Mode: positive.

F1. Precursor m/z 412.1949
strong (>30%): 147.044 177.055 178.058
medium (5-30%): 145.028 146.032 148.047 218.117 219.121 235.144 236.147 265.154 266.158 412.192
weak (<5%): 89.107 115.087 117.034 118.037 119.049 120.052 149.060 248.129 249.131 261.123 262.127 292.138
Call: C23H27N2O5+; most likely C23H26N2O5 as [M+H]+. No structure assigned. The selected precursor is its M+1 isotope peak. (p = 0.73). RT 3.2 min.

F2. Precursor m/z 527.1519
strong (>30%): 302.076 [C14H15NaO6+•] 527.152 [C25H28NaO11+ (precursor)]
medium (5-30%): 217.047 [C10H10NaO4+] 231.063 [C11H12NaO4+]
weak (<5%): 86.096 219.064 [C12H11O4+] 391.334
Call: C25H28NaO11+; most likely C25H28O11 as [M+Na]+. No structure assigned. (p = 0.71). RT 3.2 min.

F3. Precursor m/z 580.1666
strong (>30%): 175.039 [C10H7O3+] 207.065 [C11H11O4+]
medium (5-30%): 119.049 [C8H7O+] 140.068 147.044 [C9H7O2+] 194.045 [C9H8NO4+] 351.108 [C17H19O8+]
weak (<5%): 81.034 91.054 109.028 177.055 [C10H9O3+] 369.117
Call: C26H30NO14+; most likely C26H29NO14 as [M+H]+. No structure assigned. (p = 0.75). RT 3.2 min.

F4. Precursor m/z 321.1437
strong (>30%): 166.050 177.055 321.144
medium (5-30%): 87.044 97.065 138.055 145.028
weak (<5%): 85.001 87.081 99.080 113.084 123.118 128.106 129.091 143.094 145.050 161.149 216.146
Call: Tentative formulas, best first: C16H21N2O5+, score 0.60. Top candidate: [M+H]+ of C16H20N2O5. Under C16H21N2O5+: fragment formulas: 177.055 C10H9O3+, 166.050 C8H8NO3+, 145.050 C6H9O4+, 145.028 C9H5O2+, 138.055 C7H8NO2+, 129.091 C7H13O2+, 128.106 C7H14NO+, 123.118 C9H15+, 99.080 C6H11O+, 97.065 C6H9O+, 87.081 C5H11O+, 87.044 C4H7O2+. RT 3.2 min.

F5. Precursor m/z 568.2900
strong (>30%): 213.160 [C11H21N2O2+] 241.155 [C12H21N2O3+]
medium (5-30%): 86.096 [C5H12N+] 100.076 [C5H10NO+] 112.112 [C7H14N+] 127.087 [C6H11N2O+] 169.133 [C9H17N2O+] 177.055 [C10H9O3+] 178.059 197.128 [C10H17N2O2+] 255.170 [C13H23N2O3+] 279.169 [C15H23N2O3+] 305.186 [C17H25N2O3+] 406.233 [C21H32N3O5+]
weak (<5%): 84.081 85.028 126.128 142.086 166.086 187.143 192.102 211.145 212.128 230.139 262.128 375.212 403.206 448.245
Call: Ion formula probably C27H42N3O10+. (p = 0.59). RT 3.2 min.

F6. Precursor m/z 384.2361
strong (>30%): 384.236 [C18H35NNaO6+ (precursor)]
medium (5-30%): 128.032 [C3H7NNaO3+] 279.193 [C15H28NaO3+] 322.235 [C17H33NNaO3+ (CH2O3 lost)] 366.225 [C18H33NNaO5+ (H2O lost)]
weak (<5%): 106.050 110.021 117.091 175.132 297.203 [C15H30NaO4+ (C3H5NO2 lost)]
Call: Ion formula probably C18H35NNaO6+. (p = 0.51). RT 3.2 min.

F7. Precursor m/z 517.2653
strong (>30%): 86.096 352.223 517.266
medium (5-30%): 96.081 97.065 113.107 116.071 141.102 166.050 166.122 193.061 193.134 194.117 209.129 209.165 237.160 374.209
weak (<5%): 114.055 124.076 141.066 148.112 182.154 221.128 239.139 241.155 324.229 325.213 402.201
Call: Fragments with one fitting formula: 116.071 C5H10NO2+, 113.107 C6H13N2+, 97.065 C6H9O+, 96.081 C6H10N+, 86.096 C5H12N+. Possible markers: 86.096 (leucine or isoleucine immonium). RT 3.2 min.

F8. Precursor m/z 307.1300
strong (>30%): 147.044 [C9H7O2+] 166.050 [C8H8NO3+] 307.128 [C15H19N2O5+ (precursor)]
medium (5-30%): 115.075 [C6H11O2+] 119.049 [C8H7O+] 120.081 [C8H10N+] 138.055 [C7H8NO2+] 193.061 [C9H9N2O3+] 204.102 [C12H14NO2+] 275.175
weak (<5%): 84.081 85.028 97.065 [C6H9O+] 110.060 [C6H8NO+] 114.092 127.039 149.071 150.055 [C8H8NO2+] 165.066 180.101 221.128 241.167 263.138
Call: Ion formula probably C15H19N2O5+. (p = 0.51). RT 3.2 min.

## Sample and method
Organism: Zea mays, Bacillus subtilis
Acquired on: Q-Exactive
Preparation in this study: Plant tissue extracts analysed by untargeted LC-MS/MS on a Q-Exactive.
Time: time point T4
Material: seed
Title: Corn Time Laps II
